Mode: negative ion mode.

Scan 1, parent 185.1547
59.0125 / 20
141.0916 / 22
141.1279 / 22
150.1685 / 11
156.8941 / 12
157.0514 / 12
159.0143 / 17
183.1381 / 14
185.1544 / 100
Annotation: Tentative composition C11H21O2-. This scan alone may not settle the call. The spectrum may be mixed. RT = 999 s Energy setting: 24.

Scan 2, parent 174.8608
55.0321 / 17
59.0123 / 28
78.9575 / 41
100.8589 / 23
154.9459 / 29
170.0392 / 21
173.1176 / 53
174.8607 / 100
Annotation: Reads as inorganic or metal-containing ion. This scan alone may not settle the call. Confidence 0.78. RT = 970 s Energy setting: 24.

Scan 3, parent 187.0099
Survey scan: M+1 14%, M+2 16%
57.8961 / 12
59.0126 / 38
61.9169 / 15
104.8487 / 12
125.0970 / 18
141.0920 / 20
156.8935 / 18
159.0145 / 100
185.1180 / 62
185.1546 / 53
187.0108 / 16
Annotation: Mass differences fit CO to 159.0145. RT = 990 s Energy setting: 24.

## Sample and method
Sample origin: Homo sapiens
Instrument: Thermo Q Exactive Orbitrap
Genotype: IFITM3 overexpression
Material: cultured cells
Strain: THP1
Run details: chromatography: Reversed phase; ACQUITY UPLC HSS T3 (150 x 2.1mm,1.8um); group: THP1 Oe-IFITM3
Dataset: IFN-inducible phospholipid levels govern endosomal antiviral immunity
